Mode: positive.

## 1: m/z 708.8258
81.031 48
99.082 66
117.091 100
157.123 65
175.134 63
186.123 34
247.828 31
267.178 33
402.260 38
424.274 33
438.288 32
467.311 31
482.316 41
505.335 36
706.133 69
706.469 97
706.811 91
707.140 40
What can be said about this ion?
Fragments with one fitting formula: 157.123 C9H17O2+, 117.091 C6H13O2+. Retention 9.6 min.

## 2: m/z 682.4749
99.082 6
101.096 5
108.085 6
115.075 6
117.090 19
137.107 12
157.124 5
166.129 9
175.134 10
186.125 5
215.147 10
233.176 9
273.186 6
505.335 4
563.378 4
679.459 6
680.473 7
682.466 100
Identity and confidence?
Fragments with one fitting formula: 137.107 C8H13N2+, 101.096 C6H13O+. Retention 9.4 min.

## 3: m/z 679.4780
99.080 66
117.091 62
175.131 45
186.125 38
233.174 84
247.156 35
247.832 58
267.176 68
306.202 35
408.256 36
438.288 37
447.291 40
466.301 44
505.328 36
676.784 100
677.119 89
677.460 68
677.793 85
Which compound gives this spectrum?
Fragments with one fitting formula: 117.091 C6H13O2+, 99.080 C6H11O+. Retention 9.7 min.

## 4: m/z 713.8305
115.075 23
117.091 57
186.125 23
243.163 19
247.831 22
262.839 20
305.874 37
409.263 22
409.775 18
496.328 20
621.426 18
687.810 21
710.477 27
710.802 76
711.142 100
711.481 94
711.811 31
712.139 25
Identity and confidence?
Fragments with one fitting formula: 117.091 C6H13O2+. Retention 9.8 min.

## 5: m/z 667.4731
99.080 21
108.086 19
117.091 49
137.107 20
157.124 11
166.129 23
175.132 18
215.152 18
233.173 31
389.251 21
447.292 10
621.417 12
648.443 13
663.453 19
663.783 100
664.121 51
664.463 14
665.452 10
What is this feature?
Fragments with one fitting formula: 137.107 C8H13N2+, 117.091 C6H13O2+. Retention 9.4 min.

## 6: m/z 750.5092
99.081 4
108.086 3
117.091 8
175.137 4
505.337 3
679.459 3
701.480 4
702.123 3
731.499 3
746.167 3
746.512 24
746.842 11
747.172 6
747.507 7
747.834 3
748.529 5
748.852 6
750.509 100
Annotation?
Unknown. Retention 9.7 min.

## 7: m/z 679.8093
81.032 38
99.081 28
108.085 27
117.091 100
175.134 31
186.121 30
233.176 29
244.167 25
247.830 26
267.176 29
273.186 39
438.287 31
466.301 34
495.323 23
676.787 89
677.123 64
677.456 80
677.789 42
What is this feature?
Fragments with one fitting formula: 117.091 C6H13O2+, 99.081 C6H11O+. Retention 9.7 min.

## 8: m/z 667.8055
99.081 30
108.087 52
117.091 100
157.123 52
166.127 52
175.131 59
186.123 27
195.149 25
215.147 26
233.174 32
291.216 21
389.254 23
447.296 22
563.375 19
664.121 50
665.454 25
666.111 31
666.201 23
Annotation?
Fragments with one fitting formula: 157.123 C9H17O2+, 117.091 C6H13O2+, 99.081 C6H11O+. Retention 9.4 min.

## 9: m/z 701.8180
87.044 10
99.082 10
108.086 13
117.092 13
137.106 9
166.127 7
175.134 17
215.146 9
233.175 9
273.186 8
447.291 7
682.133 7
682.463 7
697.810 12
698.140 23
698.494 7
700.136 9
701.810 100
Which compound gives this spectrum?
Fragments with one fitting formula: 117.092 C6H13O2+, 87.044 C4H7O2+. Retention 9.6 min.

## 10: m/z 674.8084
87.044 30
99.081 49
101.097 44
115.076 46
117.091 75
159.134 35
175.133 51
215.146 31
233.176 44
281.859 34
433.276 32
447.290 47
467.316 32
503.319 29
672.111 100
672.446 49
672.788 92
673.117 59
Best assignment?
Fragments with one fitting formula: 115.076 C6H11O2+, 99.081 C6H11O+, 87.044 C4H7O2+. Retention 9.4 min.

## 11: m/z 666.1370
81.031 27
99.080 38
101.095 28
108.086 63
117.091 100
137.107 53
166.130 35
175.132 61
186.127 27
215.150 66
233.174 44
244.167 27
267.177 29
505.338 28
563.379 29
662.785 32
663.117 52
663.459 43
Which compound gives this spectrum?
Fragments with one fitting formula: 137.107 C8H13N2+, 117.091 C6H13O2+. Retention 9.5 min.

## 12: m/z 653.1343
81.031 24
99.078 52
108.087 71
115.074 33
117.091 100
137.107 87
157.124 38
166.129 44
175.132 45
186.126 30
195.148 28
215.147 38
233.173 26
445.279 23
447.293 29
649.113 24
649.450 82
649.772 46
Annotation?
Fragments with one fitting formula: 137.107 C8H13N2+. Retention 9.5 min.

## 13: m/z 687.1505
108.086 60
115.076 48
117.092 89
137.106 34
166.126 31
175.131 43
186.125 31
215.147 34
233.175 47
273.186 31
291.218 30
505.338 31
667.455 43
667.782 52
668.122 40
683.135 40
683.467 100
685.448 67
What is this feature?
Unknown. Retention 9.6 min.

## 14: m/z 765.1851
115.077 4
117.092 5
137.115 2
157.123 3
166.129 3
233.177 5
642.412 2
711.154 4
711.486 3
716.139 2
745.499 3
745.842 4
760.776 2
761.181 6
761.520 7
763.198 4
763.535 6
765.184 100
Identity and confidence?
Ion formula probably C32H38NaO20+. Retention 9.6 min.

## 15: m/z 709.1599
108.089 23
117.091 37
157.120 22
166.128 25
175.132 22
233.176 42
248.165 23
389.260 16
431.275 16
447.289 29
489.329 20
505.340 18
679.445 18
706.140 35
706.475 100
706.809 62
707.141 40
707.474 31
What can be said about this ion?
Fragments with one fitting formula: 117.091 C6H13O2+. Retention 9.5 min.

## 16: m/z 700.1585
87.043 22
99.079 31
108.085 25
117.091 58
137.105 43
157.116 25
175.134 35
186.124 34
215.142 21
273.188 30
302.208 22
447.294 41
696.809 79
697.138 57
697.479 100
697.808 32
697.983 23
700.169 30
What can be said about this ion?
Fragments with one fitting formula: 117.091 C6H13O2+. Retention 9.6 min.

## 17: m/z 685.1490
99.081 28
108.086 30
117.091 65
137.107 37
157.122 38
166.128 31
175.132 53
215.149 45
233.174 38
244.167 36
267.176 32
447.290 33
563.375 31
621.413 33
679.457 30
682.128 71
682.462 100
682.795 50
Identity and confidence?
Fragments with one fitting formula: 157.122 C9H17O2+, 137.107 C8H13N2+. Retention 9.7 min.

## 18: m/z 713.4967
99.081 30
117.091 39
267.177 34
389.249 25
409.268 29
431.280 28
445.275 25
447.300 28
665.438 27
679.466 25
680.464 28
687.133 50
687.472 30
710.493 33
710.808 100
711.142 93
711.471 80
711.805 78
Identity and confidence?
Fragments with one fitting formula: 117.091 C6H13O2+. Retention 9.8 min.

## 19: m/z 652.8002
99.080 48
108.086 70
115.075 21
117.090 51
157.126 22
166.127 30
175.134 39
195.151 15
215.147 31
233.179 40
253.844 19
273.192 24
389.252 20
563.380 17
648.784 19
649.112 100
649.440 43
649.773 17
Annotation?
Fragments with one fitting formula: 115.075 C6H11O2+, 99.080 C6H11O+. Retention 9.5 min.

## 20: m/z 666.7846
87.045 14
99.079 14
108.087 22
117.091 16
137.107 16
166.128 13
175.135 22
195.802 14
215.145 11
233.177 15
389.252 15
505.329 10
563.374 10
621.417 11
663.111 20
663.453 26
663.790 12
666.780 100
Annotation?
Fragments with one fitting formula: 137.107 C8H13N2+, 117.091 C6H13O2+, 87.045 C4H7O2+. Retention 9.5 min.

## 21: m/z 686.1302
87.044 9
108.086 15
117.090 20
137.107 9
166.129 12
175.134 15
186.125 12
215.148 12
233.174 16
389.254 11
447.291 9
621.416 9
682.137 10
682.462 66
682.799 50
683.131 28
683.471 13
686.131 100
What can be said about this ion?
Fragments with one fitting formula: 137.107 C8H13N2+, 87.044 C4H7O2+. Retention 9.7 min.

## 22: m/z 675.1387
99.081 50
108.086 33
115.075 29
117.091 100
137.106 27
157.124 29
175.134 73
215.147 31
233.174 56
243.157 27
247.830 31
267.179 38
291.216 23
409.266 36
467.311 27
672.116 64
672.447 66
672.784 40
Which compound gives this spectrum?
Fragments with one fitting formula: 117.091 C6H13O2+, 115.075 C6H11O2+, 99.081 C6H11O+. Retention 9.4 min.

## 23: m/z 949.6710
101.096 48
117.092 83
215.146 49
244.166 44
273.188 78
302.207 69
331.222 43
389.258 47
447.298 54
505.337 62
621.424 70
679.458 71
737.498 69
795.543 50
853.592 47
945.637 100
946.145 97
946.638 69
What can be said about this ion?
Fragments with one fitting formula: 101.096 C6H13O+. Retention 9.4 min.

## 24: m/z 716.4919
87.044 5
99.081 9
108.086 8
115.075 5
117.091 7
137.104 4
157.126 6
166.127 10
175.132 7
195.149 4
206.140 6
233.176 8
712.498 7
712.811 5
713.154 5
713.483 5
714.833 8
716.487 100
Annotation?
Fragments with one fitting formula: 117.091 C6H13O2+, 115.075 C6H11O2+, 99.081 C6H11O+, 87.044 C4H7O2+. Retention 9.5 min.

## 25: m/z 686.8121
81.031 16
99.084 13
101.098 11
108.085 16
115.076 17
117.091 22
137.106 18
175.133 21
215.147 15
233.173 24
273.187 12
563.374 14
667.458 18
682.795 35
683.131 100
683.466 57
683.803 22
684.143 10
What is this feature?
Fragments with one fitting formula: 117.091 C6H13O2+, 115.076 C6H11O2+. Retention 9.6 min.
